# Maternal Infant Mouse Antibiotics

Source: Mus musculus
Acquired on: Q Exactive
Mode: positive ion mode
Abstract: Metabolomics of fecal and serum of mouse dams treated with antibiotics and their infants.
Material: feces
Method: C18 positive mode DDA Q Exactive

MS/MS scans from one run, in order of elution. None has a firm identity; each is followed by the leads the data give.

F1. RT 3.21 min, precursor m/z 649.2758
• 177.0548 [100%] "C10H9O3+"
• 265.1550 [52%] "C14H21N2O3+"
• 167.0705 [22%] "C9H11O3+"
• 248.1284 [14%] "C14H18NO3+"
• 145.0285 [14%] "C9H5O2+"
• 231.0656 [13%] "C13H11O4+"
• 280.1183 [13%] "C14H18NO5+"
• 178.0581 [12%]
• 89.1075 [10%] "C4H13N2+"
• 72.0811 [10%] "C4H10N+"
• 107.0492 [10%] "C7H7O+"
• 266.1586 [9%]
• 86.0966 [8%] "C5H12N+"
• 116.0708 [8%] "C5H10NO2+"
• 165.0912 [6%] "C10H13O2+"
• 178.0866 [4%]
• 393.2030 [3%]
• 120.0809 [3%]
• 70.0655 [3%]
• 235.0967 [3%]
• 229.1552 [3%]
• 115.0867 [2%]
• 181.0501 [2%]
• 79.0545 [2%]
• 232.0690 [2%]
• 263.1392 [2%]
• 205.1221 [2%]
• 421.1968 [2%]
• 168.0741 [2%]
• 341.1869 [2%]
• 385.1302 [2%]
• 81.0701 [1%]
• 311.1748 [1%]
• 264.1238 [1%]
• 132.0809 [1%]
• 471.3271 [1%]
Call: Likely formula C35H40N2O10 ([M+H]+, ion C35H41N2O10+).

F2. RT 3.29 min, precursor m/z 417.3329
• 120.0809 [100%] "C8H10N+"
• 116.0708 [54%] "C5H10NO2+"
• 106.0500 [50%] "C3H8NO3+"
• 417.3328 [42%] "precursor"
• 85.0286 [39%] "C4H5O2+"
• 295.2272 [34%]
• 72.0812 [28%] "C4H10N+"
• 95.0857 [20%] "C7H11+"
• 93.0700 [19%] "C7H9+"
• 60.0450 [19%] "C2H6NO+"
• 237.1487 [18%]
• 277.2166 [18%]
• 296.2300 [17%]
• 81.0701 [17%] "C6H9+"
• 263.1396 [16%]
• 109.1014 [16%] "C8H13+"
• 70.0656 [14%] "C4H8N+"
• 99.0442 [13%] "C5H7O2+"
• 88.0394 [13%] "C3H6NO2+"
• 130.0500 [12%] "C5H8NO3+"
• 107.0857 [12%] "C8H11+"
• 71.0859 [12%] "C5H11+"
• 122.0271 [11%]
• 67.0547 [11%] "C5H7+"
• 133.1014 [11%] "C10H13+"
• 121.1013 [11%] "C9H13+"
• 57.0704 [9%] "C4H9+"
• 119.0859 [9%] "C9H11+"
• 128.1071 [9%] "C7H14NO+"
• 125.0963 [9%] "C8H13O+"
• 69.0703 [8%] "C5H9+"
• 151.1118 [8%] "C10H15O+"
• 99.0805 [8%] "C6H11O+"
• 71.0495 [8%] "C4H7O+"
• 79.0546 [8%] "C6H7+"
• 127.1119 [7%] "C8H15O+"
Call: The ion is C22H45N2O5+. This scan alone may not settle the call.

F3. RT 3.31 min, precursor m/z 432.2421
• 293.2115 [100%] "C18H29O3+"
• 85.0286 [61%] "C4H5O2+"
• 120.0657 [59%] "C4H10NO3+"
• 139.1120 [47%] "C9H15O+"
• 81.0701 [32%] "C6H9+"
• 155.1069 [28%] "C9H15O2+"
• 109.1014 [28%] "C8H13+"
• 211.1330 [25%] "C12H19O3+"
• 95.0856 [23%] "C7H11+"
• 125.0964 [22%] "C8H13O+"
• 151.1120 [22%] "C10H15O+"
• 93.0700 [22%] "C7H9+"
• 173.1175 [21%] "C9H17O3+"
• 121.1014 [21%] "C9H13+"
• 181.0498 [21%] "C9H9O4+"
• 119.0858 [20%] "C9H11+"
• 74.0604 [20%] "C3H8NO+"
• 275.2007 [20%] "C18H27O2+"
• 122.0272 [19%] "C3H8NO2S+"
• 232.1005 [19%] "C10H18NO3S+"
• 133.1015 [18%] "C10H13+"
• 67.0546 [18%] "C5H7+"
• 294.2152 [18%]
• 83.0858 [17%] "C6H11+"
• 105.0700 [17%] "C8H9+"
• 99.0805 [17%] "C6H11O+"
• 147.1172 [17%] "C11H15+"
• 69.0703 [16%] "C5H9+"
• 97.1014 [15%] "C7H13+"
• 71.0859 [15%] "C5H11+"
• 79.0545 [15%] "C6H7+"
• 107.0858 [14%] "C8H11+"
• 277.2165 [13%] "C18H29O2+"
• 95.0492 [13%] "C6H7O+"
• 102.0549 [13%] "C4H8NO2+"
• 163.1119 [12%] "C11H15O+"
Call: Likely formula C21H37NO6S ([M+H]+, ion C21H38NO6S+).

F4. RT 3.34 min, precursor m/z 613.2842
• 210.0762 [100%] "C10H12NO4+"
• 120.0809 [82%] "C8H10N+"
• 116.0707 [77%] "C5H10NO2+"
• 86.0966 [51%] "C5H12N+"
• 126.0221 [49%] "C2H8NO3S+"
• 263.1393 [47%] "C14H19N2O3+"
• 323.1601 [37%] "C16H23N2O5+"
• 337.2532 [29%]
• 165.0910 [26%] "C10H13O2+"
• 462.2674 [25%]
• 177.0551 [24%] "C10H9O3+"
• 351.1547 [22%]
• 70.0655 [20%] "C4H8N+"
• 166.0533 [18%] "C5H12NO3S+"
• 95.0856 [18%] "C7H11+"
• 319.2423 [16%]
• 109.1013 [15%] "C8H13+"
• 159.1171 [14%] "C12H15+"
• 209.1327 [14%]
• 85.0286 [14%] "C4H5O2+"
• 227.1431 [13%] "C16H19O+"
• 93.0699 [13%] "C7H9+"
• 107.0856 [13%] "C8H11+"
• 81.0701 [13%] "C6H9+"
• 167.0704 [12%] "C9H11O3+"
• 211.0799 [11%]
• 133.1014 [11%] "C10H13+"
• 324.1638 [11%]
• 192.0657 [10%] "C10H10NO3+"
• 119.0858 [10%] "C9H11+"
• 338.2564 [10%]
• 199.1486 [10%] "C15H19+"
• 135.1169 [9%] "C10H15+"
• 123.0442 [8%] "C7H7O2+"
• 227.1796 [8%] "C17H23+"
• 143.0859 [8%] "C11H11+"
Call: [M+NH4]+ of C26H45NO10S2; a weak lead is 3-Sulfocholyltaurine, CC(CCC(=O)NCCS(=O)(=O)O)C1CCC2C3C(O)CC4CC(OS(=O)(=O)O)CCC4(C)C3CC(O)C12C or something close to it. Class: Steroids and steroid derivatives. This scan alone may not settle the call.
Possible structures for C26H45NO10S2 [M+NH4]+ (probability): 3-Sulfocholyltaurine, CC(CCC(=O)NCCS(=O)(=O)O)C1CCC2C3C(O)CC4CC(OS(=O)(=O)O)CCC4(C)C3CC(O)C12C, p=22% | CC(CCC(=O)NCCS(=O)(=O)O)C1CCC2C3C(OS(=O)(=O)O)CC4CC(O)CCC4(C)C3CC(O)C12C, p=11% | other, p=67%

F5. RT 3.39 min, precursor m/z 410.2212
• 277.2165 [100%]
• 195.1381 [95%] "C12H19O2+"
• 295.2272 [51%]
• 213.1487 [41%] "C12H21O3+"
• 177.0548 [41%] "C10H9O3+"
• 149.1327 [39%] "C11H17+"
• 81.0701 [39%] "C6H9+"
• 67.0547 [28%] "C5H7+"
• 95.0856 [26%] "C7H11+"
• 93.0700 [24%] "C7H9+"
• 135.1170 [22%] "C10H15+"
• 293.2113 [20%]
• 151.1120 [18%] "C10H15O+"
• 133.1013 [18%] "C10H13+"
• 109.1014 [18%] "C8H13+"
• 278.2200 [17%]
• 161.1327 [17%] "C12H17+"
• 111.0806 [17%] "C7H11O+"
• 121.1013 [17%] "C9H13+"
• 83.0858 [16%] "C6H11+"
• 147.1170 [16%] "C11H15+"
• 107.0856 [16%] "C8H11+"
• 275.2008 [15%]
• 159.1170 [15%] "C12H15+"
• 279.2327 [14%]
• 177.1275 [14%] "C12H17O+"
• 99.0806 [14%] "C6H11O+"
• 105.0700 [13%] "C8H9+"
• 165.1276 [13%] "C11H17O+"
• 119.0857 [13%] "C9H11+"
• 163.1120 [12%] "C11H15O+"
• 71.0859 [12%] "C5H11+"
• 125.0963 [12%] "C8H13O+"
• 147.0442 [12%] "C9H7O2+"
• 259.2060 [11%]
• 79.0545 [11%] "C6H7+"
Call: Best ion formula, uncertain: C18H36NO7S+. This scan alone may not settle the call.

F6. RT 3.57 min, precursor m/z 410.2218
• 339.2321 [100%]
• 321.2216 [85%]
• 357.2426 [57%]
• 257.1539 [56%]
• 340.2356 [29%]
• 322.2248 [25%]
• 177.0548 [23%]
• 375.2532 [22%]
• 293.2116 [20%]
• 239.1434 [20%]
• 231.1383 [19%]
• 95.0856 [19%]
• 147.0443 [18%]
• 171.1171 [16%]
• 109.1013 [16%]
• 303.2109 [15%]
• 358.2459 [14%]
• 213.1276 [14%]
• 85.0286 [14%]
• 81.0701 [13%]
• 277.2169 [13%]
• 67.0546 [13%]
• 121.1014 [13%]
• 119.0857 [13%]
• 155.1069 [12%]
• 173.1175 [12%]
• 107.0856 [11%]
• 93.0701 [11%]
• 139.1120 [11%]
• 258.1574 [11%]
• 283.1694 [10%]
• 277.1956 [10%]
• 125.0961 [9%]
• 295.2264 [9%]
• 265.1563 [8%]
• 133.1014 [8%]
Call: Best ion formula, uncertain: C18H36NO7S+. This scan alone may not settle the call.

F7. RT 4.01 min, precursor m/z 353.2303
• 353.2302 [100%] "precursor"
• 85.0286 [44%] "C4H5O2+"
• 179.0343 [6%]
• 295.1911 [4%]
• 60.0812 [4%]
• 299.0919 [4%]
• 175.1483 [3%] "C13H19+"
• 72.0811 [3%]
• 149.1327 [3%] "C11H17+"
• 112.1124 [3%]
• 95.0856 [2%] "C7H11+"
• 335.3056 [2%]
• 107.0858 [2%] "C8H11+"
• 109.1014 [2%] "C8H13+"
• 197.0446 [2%]
• 278.2481 [2%]
• 121.1013 [2%]
• 342.7902 [1%]
• 119.0854 [1%]
• 265.2562 [1%]
• 97.0648 [1%]
• 193.1589 [1%]
• 293.0423 [1%]
• 195.8105 [1%]
• 123.1170 [1%]
• 70.0656 [1%]
• 123.0801 [1%]
• 67.0546 [1%]
Call: Likely formula C18H34O5 ([M+Na]+, ion C18H34NaO5+). This scan alone may not settle the call.

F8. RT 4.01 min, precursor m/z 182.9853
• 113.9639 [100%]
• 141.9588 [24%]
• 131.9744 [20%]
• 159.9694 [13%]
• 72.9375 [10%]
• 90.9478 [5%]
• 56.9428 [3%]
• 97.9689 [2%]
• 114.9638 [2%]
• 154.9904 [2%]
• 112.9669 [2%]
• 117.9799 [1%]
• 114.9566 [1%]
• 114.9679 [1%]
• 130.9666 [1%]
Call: Reads as inorganic or metal-containing ion.

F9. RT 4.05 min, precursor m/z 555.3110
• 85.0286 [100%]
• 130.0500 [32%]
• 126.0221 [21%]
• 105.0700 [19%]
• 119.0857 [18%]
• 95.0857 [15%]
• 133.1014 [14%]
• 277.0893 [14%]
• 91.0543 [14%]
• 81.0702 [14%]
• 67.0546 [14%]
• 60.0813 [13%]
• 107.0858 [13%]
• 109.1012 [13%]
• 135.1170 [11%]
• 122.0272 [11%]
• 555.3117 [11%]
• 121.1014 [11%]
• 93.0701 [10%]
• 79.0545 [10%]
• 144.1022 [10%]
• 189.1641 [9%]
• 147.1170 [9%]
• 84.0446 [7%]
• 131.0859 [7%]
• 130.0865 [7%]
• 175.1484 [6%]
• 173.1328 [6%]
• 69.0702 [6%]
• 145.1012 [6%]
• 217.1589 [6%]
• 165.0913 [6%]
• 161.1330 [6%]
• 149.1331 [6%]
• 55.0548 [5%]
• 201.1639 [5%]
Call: Low-mass fragments fit 173.1328 C13H17+, 165.0913 C10H13O2+, 161.1330 C12H17+, 149.1331 C11H17+, 147.1170 C11H15+, 145.1012 C11H13+, 144.1022 C7H14NO2+, 135.1170 C10H15+, 133.1014 C10H13+, 131.0859 C10H11+, 130.0865 C6H12NO2+, 130.0500 C5H8NO3+, 121.1014 C9H13+, 119.0857 C9H11+, 109.1012 C8H13+, 107.0858 C8H11+, 105.0700 C8H9+, 95.0857 C7H11+, 93.0701 C7H9+, 91.0543 C7H7+, 85.0286 C4H5O2+, 84.0446 C4H6NO+, 81.0702 C6H9+, 79.0545 C6H7+, 69.0702 C5H9+, 67.0546 C5H7+, 60.0813 C3H10N+, 55.0548 C4H7+. Often a marker: 85.0286 (the acylcarnitine marker); isomers are possible. Tentative formulas, best first: C28H47N2O7S+ (score 0.48, explains 100%).

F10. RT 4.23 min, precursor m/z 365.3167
• 365.3167 [100%] "precursor"
• 72.0811 [85%] "C4H10N+"
• 348.2902 [41%] "C22H38NO2+"
• 85.0286 [22%] "C4H5O2+"
• 81.0701 [12%] "C6H9+"
• 95.0856 [11%] "C7H11+"
• 349.3220 [10%]
• 349.2939 [9%]
• 332.2951 [8%]
• 67.0547 [8%] "C5H7+"
• 93.0701 [7%] "C7H9+"
• 89.1074 [6%] "C4H13N2+"
• 109.1013 [6%] "C8H13+"
• 121.1012 [5%] "C9H13+"
• 133.1013 [5%] "C10H13+"
• 69.0703 [5%] "C5H9+"
• 119.0857 [5%] "C9H11+"
• 55.0548 [4%] "C4H7+"
• 147.1169 [4%] "C11H15+"
• 107.0856 [4%] "C8H11+"
• 161.1327 [4%] "C12H17+"
• 79.0545 [3%]
• 73.0844 [3%]
• 70.0655 [3%]
• 60.0813 [3%]
• 138.1280 [3%]
• 149.1329 [3%]
• 82.0654 [3%]
• 156.1385 [2%]
• 135.1171 [2%]
• 91.0543 [2%]
• 73.0652 [2%]
• 231.2112 [2%]
• 163.1485 [2%]
• 182.1180 [2%]
• 83.0858 [2%]
Call: A weak lead: FA 18:3;O amide of putrescine, C22H40N2O2, [M+H]+.

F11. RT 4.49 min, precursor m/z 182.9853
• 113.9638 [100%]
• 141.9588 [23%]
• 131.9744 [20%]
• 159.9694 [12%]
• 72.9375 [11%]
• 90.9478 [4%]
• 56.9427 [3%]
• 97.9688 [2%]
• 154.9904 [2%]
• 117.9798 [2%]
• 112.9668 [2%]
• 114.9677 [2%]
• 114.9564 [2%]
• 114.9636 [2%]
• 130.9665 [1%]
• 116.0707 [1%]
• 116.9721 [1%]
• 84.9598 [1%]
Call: Reads as inorganic or metal-containing ion.

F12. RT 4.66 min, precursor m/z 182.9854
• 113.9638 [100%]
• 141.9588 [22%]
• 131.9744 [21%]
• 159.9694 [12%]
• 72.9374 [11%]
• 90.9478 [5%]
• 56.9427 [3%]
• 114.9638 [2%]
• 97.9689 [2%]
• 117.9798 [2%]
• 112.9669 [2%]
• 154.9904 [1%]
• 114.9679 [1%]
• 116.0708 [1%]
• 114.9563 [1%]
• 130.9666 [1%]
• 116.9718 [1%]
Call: Reads as inorganic or metal-containing ion.

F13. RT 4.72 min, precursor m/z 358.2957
• 163.0756 [100%] "C10H11O2+"
• 105.0337 [31%] "C7H5O+"
• 85.0286 [22%] "C4H5O2+"
• 99.0442 [9%] "C5H7O2+"
• 358.2956 [8%] "precursor"
• 297.2427 [3%]
• 91.8904 [2%]
• 299.2238 [2%]
• 149.0965 [2%]
• 109.1015 [2%]
• 279.2328 [2%]
• 95.0856 [2%]
• 81.0701 [2%]
• 113.0599 [2%]
• 60.0813 [2%]
• 290.9292 [1%]
• 149.0598 [1%]
• 121.1011 [1%]
• 262.8589 [1%]
• 91.8927 [1%]
• 289.9736 [1%]
• 62.8960 [1%]
Call: Best ion formula, uncertain: C20H40NO4+. This scan alone may not settle the call.

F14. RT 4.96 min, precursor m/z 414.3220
• 130.0501 [100%] "C5H8NO3+"
• 119.0857 [62%] "C9H11+"
• 147.0767 [49%]
• 351.2535 [40%] "C21H35O4+"
• 81.0702 [37%] "C6H9+"
• 85.0286 [36%] "C4H5O2+"
• 146.0272 [35%]
• 179.1431 [34%] "C12H19O+"
• 414.3219 [32%] "precursor"
• 76.0219 [31%]
• 118.0322 [28%]
• 121.1014 [28%] "C9H13+"
• 135.1170 [28%] "C10H15+"
• 151.0755 [27%] "C9H11O2+"
• 95.0857 [27%] "C7H11+"
• 84.0447 [26%] "C4H6NO+"
• 109.1014 [26%] "C8H13+"
• 148.0606 [22%] "C5H10NO4+"
• 93.0701 [21%] "C7H9+"
• 67.0546 [19%] "C5H7+"
• 107.0857 [18%] "C8H11+"
• 133.0651 [16%] "C9H9O+"
• 144.0657 [16%] "C6H10NO3+"
• 123.1170 [15%] "C9H15+"
• 105.0701 [15%] "C8H9+"
• 277.2173 [14%]
• 91.8911 [14%]
• 71.0859 [12%] "C5H11+"
• 352.2566 [12%]
• 83.0857 [12%] "C6H11+"
• 60.0813 [12%] "C3H10N+"
• 99.0805 [11%] "C6H11O+"
• 90.9768 [11%]
• 91.0543 [11%] "C7H7+"
• 211.2060 [10%] "C14H27O+"
• 79.0545 [10%] "C6H7+"
Call: Likely Glu-C18:0, CCCCCCCCCCCCCCCCCC(=O)NC(CCC(=O)O)C(=O)O or a close isomer (C23H43NO5, [M+H]+). This scan alone may not settle the call.
Possible structures for C23H43NO5 [M+H]+ (probability): Glu-C18:0, CCCCCCCCCCCCCCCCCC(=O)NC(CCC(=O)O)C(=O)O, p=25% | other, p=75%

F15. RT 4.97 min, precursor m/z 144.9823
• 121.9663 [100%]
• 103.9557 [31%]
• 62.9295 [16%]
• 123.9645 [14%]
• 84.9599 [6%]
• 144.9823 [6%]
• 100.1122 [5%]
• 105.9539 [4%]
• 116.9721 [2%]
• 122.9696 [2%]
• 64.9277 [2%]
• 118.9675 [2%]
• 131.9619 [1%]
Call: Reads as inorganic or metal-containing ion.

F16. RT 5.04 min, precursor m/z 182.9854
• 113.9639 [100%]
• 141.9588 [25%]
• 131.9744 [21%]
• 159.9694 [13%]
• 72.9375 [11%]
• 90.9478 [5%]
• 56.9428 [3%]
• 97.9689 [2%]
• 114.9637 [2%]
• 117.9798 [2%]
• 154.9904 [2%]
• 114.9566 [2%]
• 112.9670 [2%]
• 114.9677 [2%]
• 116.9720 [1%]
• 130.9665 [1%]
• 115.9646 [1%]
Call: Reads as inorganic or metal-containing ion.
